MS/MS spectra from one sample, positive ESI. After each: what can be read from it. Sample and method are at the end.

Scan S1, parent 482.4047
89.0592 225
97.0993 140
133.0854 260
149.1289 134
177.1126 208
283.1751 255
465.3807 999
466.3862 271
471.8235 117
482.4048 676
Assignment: By mass alone: 89.0592 C4H9O2+. Possible markers: 89.0592 (polyethylene glycol unit). Formula: undetermined. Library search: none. It comes off at 430 s.

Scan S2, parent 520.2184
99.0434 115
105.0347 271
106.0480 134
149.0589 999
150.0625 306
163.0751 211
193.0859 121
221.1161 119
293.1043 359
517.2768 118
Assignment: Composition C26H34NO10+; not identified further. This scan alone may not settle the call. It comes off at 340 s.

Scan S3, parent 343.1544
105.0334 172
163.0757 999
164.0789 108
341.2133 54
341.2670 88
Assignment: Tentatively Di(propylene glycol) dibenzoate, CC(COCC(C)OC(=O)c1ccccc1)OC(=O)c1ccccc1 or a related isomer (C20H22O5, [M+H]+). This scan alone may not settle the call. It comes off at 393 s.
Ranked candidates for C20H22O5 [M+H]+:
  Di(propylene glycol) dibenzoate, CC(COCC(C)OC(=O)c1ccccc1)OC(=O)c1ccccc1 0.39
  3-(3-benzoyloxypropoxy)propyl benzoate, O=C(OCCCOCCCOC(=O)c1ccccc1)c1ccccc1 0.07
  2-(2-benzoyloxypropoxy)propyl benzoate, CC(COC(=O)c1ccccc1)OCC(C)OC(=O)c1ccccc1 0.07
  other 0.47

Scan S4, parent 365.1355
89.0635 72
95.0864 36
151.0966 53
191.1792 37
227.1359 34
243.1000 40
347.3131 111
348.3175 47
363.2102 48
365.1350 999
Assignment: Ion formula probably C20H22NaO5+. Another ion of the same compound would help confirm this. It comes off at 422 s.

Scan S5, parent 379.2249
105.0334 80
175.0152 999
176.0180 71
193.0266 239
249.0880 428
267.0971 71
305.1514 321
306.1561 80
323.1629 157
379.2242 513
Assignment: Neutral losses: C4H8 to 323.1629. Formula: undetermined. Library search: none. It comes off at 349 s.

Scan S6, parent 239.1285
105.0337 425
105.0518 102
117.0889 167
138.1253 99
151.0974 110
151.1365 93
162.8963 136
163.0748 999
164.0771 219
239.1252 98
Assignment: Ion C13H19O4+, likely [M+H]+ of C13H18O4; structure open. Class: Benzene and substituted derivatives. It comes off at 350 s.
Ranked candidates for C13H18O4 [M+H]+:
  1-(2-hydroxypropoxy)propan-2-yl benzoate, CC(O)COCC(C)OC(=O)c1ccccc1 0.38
  1-(1-hydroxypropan-2-yloxy)propan-2-yl benzoate, CC(CO)OCC(C)OC(=O)c1ccccc1 0.08
  other 0.54

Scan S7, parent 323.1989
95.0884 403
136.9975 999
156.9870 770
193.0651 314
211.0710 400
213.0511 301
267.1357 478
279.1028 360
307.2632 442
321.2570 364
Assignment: Neutral losses: C4H8 to 267.1357. Formula: undetermined. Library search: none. It comes off at 356 s.

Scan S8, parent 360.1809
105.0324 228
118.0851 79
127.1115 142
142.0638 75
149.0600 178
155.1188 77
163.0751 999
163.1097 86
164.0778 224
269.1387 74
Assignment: Peaks explained: 163.0751 C10H11O2+, 149.0600 C9H9O2+. Ion formula probably C20H26NO5+. It comes off at 352 s.

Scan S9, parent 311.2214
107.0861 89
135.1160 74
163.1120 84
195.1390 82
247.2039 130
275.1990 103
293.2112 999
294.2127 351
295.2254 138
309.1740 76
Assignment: Neutral losses: H2O to 293.2112, 2 H2O to 275.1990, CH2O2 + H2O to 247.2039. Ion C18H31O4+, likely [M+H]+ of C18H30O4; structure open. It comes off at 343 s.

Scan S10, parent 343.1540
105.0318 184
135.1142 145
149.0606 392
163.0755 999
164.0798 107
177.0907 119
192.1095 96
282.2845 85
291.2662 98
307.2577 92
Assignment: Tentatively Di(propylene glycol) dibenzoate, CC(COCC(C)OC(=O)c1ccccc1)OC(=O)c1ccccc1 or a related isomer (C20H22O5, [M+H]+). It comes off at 345 s.
Ranked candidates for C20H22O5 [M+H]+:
  Di(propylene glycol) dibenzoate, CC(COCC(C)OC(=O)c1ccccc1)OC(=O)c1ccccc1 0.43
  other 0.57

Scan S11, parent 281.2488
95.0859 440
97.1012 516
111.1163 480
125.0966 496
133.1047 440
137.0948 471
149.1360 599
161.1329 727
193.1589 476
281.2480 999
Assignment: Composition C18H33O2+; not identified further. Much of the strong signal is not assigned to this ion. It comes off at 340 s.

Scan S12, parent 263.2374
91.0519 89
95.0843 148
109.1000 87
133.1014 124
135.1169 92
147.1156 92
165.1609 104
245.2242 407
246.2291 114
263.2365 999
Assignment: Composition C18H31O+; not identified further. This scan alone may not settle the call. It comes off at 378 s.

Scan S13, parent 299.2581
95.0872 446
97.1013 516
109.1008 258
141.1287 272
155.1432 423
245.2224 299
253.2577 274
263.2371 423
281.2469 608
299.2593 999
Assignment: Neutral losses: H2O to 281.2469, 2 H2O to 263.2371. Composition C18H35O3+; not identified further. It comes off at 340 s.

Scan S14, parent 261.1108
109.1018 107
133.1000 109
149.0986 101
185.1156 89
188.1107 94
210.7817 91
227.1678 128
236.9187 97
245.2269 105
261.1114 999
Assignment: Ion formula probably C13H18NaO4+. Another ion of the same compound would help confirm this. It comes off at 354 s.

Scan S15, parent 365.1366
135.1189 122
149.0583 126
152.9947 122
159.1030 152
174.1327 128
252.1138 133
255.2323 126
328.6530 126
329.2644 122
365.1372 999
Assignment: Ion formula probably C20H22NaO5+. Another ion of the same compound would help confirm this. Much of the strong signal is not assigned to this ion. It comes off at 340 s.

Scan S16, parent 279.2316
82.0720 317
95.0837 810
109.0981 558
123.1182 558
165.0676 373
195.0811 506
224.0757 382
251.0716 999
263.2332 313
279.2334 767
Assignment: Ion formula probably C18H31O2+. This scan alone may not settle the call. Much of the strong signal is not assigned to this ion. It comes off at 355 s.

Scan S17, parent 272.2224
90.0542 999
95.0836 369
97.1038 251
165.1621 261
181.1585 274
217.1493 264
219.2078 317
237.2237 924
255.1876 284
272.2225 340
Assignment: Neutral losses: C3H9NO2 to 181.1585. Ion C15H30NO3+, likely [M+H]+ of C15H29NO3; structure open. Much of the strong signal is not assigned to this ion. It comes off at 350 s.

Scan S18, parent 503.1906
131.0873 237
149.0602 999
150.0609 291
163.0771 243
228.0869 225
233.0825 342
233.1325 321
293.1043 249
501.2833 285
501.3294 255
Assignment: Ion formula probably C26H31O10+. This scan alone may not settle the call. It comes off at 341 s.

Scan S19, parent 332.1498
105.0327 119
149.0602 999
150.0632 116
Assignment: Fragment formulas: 149.0602 C9H9O2+, 105.0327 C7H5O+. Likely Diethylene glycol dibenzoate, O=C(OCCOCCOC(=O)c1ccccc1)c1ccccc1 or a close isomer (C18H18O5, [M+NH4]+). It comes off at 363 s.
Ranked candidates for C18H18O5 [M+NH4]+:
  Diethylene glycol dibenzoate, O=C(OCCOCCOC(=O)c1ccccc1)c1ccccc1 0.49
  other 0.51

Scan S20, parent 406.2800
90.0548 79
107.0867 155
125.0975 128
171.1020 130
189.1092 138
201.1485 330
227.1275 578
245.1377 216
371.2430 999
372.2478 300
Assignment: Neutral losses: H2O + NH3 to 371.2430. Ion formula probably C20H40NO7+. Another ion of the same compound would help confirm this. It comes off at 337 s.

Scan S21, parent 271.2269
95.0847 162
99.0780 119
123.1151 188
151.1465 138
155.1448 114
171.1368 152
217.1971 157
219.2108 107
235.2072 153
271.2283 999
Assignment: Composition C16H31O3+; not identified further. This scan alone may not settle the call. It comes off at 361 s.

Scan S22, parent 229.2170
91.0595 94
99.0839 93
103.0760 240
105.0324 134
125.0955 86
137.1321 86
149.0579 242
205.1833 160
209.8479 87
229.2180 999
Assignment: By mass alone: 103.0760 C5H11O2+. Formula: undetermined. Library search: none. It comes off at 424 s.

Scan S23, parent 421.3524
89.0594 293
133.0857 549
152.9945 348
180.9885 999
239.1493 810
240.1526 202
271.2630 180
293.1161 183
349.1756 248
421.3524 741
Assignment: Fragment formulas: 271.2630 C17H35O2+, 239.1493 C10H23O6+. Ion C23H49O6+, likely [M+H]+ of C23H48O6; structure open. It comes off at 417 s.

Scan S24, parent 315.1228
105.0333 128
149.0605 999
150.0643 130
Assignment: Ion C18H19O5+, likely [M+H]+ of C18H18O5; structure open. This scan alone may not settle the call. It comes off at 413 s.
Ranked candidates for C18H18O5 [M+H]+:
  Diethylene glycol dibenzoate, O=C(OCCOCCOC(=O)c1ccccc1)c1ccccc1 0.28
  other 0.72

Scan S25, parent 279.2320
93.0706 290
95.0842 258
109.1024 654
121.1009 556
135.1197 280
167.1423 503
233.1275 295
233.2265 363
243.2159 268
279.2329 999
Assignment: Neutral losses: CH2O2 to 233.2265. Composition C18H31O2+; not identified further. It comes off at 395 s.

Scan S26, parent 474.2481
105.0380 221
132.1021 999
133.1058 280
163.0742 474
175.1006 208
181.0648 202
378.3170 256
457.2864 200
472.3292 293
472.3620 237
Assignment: Ion formula probably C26H36NO7+. This scan alone may not settle the call. Much of the strong signal is not assigned to this ion. It comes off at 375 s.

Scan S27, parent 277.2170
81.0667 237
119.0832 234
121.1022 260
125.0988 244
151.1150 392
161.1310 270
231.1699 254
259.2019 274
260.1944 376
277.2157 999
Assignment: Ion formula probably C18H29O2+. Much of the strong signal is not assigned to this ion. It comes off at 374 s.

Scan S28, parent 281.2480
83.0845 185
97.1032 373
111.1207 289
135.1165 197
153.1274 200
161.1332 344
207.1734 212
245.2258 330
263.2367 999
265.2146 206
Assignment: Neutral losses: H2O to 263.2367, 2 H2O to 245.2258. Peaks explained: 263.2367 C18H31O+, 245.2258 C18H29+, 207.1734 C14H23O+. Composition C18H33O2+; not identified further. It comes off at 371 s.

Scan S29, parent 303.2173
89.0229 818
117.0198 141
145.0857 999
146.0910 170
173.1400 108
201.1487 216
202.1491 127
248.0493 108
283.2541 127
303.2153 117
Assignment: Fragment formulas: 201.1487 C11H21O3+, 145.0857 C7H13O3+, 89.0229 C3H5O3+. Ion formula probably C16H31O5+. It comes off at 409 s.
Ranked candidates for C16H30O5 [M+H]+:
  dihexyl 2-hydroxybutanedioate, CCCCCCOC(=O)CC(O)C(=O)OCCCCCC 0.15
  dibutyl 2-butoxybutanedioate, CCCCOC(=O)CC(OCCCC)C(=O)OCCCC 0.06
  hexyl 2-(2-hexoxy-2-oxoethoxy)acetate, CCCCCCOC(=O)COCC(=O)OCCCCCC 0.06
  butyl 2-(2-octan-4-yloxy-2-oxoethoxy)acetate, CCCCOC(=O)COCC(=O)OC(CCC)CCCC 0.03
  other 0.70

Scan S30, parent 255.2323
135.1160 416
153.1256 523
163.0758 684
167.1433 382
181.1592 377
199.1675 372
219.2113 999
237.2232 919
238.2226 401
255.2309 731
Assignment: Neutral losses: 2 H2O to 219.2113. Composition C16H31O2+; not identified further. This scan alone may not settle the call. It comes off at 351 s.

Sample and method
Organism or sample type: Homo sapiens
Mass spectrometer: maXis
Preparation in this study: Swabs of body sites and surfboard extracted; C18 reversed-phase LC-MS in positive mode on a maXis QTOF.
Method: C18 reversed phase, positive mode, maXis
Material: surfboard surface swab
Title: Surferbiome Ireland
Keywords: surfer, american gut
